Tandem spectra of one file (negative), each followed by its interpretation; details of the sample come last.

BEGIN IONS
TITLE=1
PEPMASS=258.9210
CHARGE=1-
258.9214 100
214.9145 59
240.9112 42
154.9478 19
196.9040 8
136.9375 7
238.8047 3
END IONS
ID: Likely inorganic or metal-containing ion. Estimated probability 0.80. Observed at 7.4 min. CE 77.

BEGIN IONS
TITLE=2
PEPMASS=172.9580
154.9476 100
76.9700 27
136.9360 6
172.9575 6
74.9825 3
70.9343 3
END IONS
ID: Likely inorganic or metal-containing ion. A better scan would help confirm this. Estimated probability 0.78. The spectrum may be mixed. Observed at 7.4 min. CE 77.

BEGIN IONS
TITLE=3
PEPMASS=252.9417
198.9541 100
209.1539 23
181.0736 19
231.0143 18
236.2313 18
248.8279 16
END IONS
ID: Likely inorganic or metal-containing ion. A better scan would help confirm this. Estimated probability 0.78. The spectrum may be mixed. Observed at 7.4 min. CE 77.

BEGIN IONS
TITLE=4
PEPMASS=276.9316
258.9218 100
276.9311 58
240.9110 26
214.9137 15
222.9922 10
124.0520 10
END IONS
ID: Mass differences fit H2O to 258.9218. The spectrum may be mixed. Observed at 7.4 min. CE 77.

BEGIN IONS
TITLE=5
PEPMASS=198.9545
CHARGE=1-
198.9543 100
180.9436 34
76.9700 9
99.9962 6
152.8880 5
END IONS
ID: Likely inorganic or metal-containing ion. Estimated probability 0.65. Observed at 7.5 min. CE 77.

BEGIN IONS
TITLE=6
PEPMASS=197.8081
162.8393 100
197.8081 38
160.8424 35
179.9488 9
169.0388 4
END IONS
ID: Likely inorganic or metal-containing ion. Estimated probability 0.65. Observed at 7.5 min. CE 77.

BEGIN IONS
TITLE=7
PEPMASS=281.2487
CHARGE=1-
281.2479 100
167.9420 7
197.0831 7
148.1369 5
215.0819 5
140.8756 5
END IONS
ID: Ion formula C18H33O2-; adduct and structure open. Observed at 7.5 min. CE 77.

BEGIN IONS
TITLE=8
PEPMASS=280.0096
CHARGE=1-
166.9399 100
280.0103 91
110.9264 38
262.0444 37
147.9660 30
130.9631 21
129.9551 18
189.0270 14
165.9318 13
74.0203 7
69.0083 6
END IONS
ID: Likely inorganic or metal-containing ion. Estimated probability 0.80. Observed at 7.5 min. CE 77.

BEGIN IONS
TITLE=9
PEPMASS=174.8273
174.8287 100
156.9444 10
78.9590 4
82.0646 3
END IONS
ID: Likely inorganic or metal-containing ion. A better scan would help confirm this. Estimated probability 0.78. Observed at 7.5 min. CE 77.

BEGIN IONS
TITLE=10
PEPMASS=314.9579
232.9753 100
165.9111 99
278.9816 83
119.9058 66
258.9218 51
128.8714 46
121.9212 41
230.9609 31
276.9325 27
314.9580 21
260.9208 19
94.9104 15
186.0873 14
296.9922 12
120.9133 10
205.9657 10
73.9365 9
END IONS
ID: Likely inorganic or metal-containing ion. Estimated probability 0.80. Observed at 7.5 min. CE 77.

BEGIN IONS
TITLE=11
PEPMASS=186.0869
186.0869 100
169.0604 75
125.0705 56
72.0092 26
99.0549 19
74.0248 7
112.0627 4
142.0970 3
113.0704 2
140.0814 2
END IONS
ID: Mass differences fit NH3 to 169.0604. Observed at 7.5 min. CE 77.

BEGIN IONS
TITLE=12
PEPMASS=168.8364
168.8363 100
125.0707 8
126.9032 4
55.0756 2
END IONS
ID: Likely inorganic or metal-containing ion. A better scan would help confirm this. Estimated probability 0.78. Observed at 7.5 min. CE 77.

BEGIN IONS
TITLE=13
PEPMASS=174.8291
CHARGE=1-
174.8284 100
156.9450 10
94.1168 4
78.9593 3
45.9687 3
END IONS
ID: Likely inorganic or metal-containing ion. Estimated probability 0.65. Observed at 7.5 min. CE 77.

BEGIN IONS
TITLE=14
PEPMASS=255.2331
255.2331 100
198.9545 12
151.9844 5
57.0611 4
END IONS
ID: Ion formula C16H31O2-; adduct and structure open. Observed at 7.5 min. CE 77.

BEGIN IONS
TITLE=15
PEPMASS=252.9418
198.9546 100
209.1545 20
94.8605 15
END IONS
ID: Likely inorganic or metal-containing ion. A better scan would help confirm this. Estimated probability 0.78. The spectrum may be mixed. Observed at 7.5 min. CE 77.

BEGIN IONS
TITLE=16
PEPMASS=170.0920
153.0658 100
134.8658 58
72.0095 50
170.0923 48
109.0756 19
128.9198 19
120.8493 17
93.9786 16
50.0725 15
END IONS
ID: Mass differences fit NH3 to 153.0658. Observed at 7.5 min. CE 77.

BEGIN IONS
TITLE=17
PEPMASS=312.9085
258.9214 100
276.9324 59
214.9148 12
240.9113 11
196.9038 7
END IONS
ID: Probably not a sample metabolite as such: silver adduct ion, AgC8H4N3O2S-. Estimated probability 0.55. Observed at 7.5 min. CE 77.

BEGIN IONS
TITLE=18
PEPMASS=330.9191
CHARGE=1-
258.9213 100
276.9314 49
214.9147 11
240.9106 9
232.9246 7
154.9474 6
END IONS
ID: Likely inorganic or metal-containing ion. Estimated probability 0.80. Observed at 7.5 min. CE 77.

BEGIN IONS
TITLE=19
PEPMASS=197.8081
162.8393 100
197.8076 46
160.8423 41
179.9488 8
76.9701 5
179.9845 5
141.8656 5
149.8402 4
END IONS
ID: Likely inorganic or metal-containing ion. Estimated probability 0.80. Observed at 7.5 min. CE 77.

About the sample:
Species: Escherichia coli
Acquired on: Thermo Orbitrap Exploris 240
Preparation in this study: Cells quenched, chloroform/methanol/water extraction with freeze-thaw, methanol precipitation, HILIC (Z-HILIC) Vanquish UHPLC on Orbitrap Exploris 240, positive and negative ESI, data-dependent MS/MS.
Time: 2 h
Strain: clinical isolate
Material: bacterial cell pellet
Dose: 4x MIC
Dataset: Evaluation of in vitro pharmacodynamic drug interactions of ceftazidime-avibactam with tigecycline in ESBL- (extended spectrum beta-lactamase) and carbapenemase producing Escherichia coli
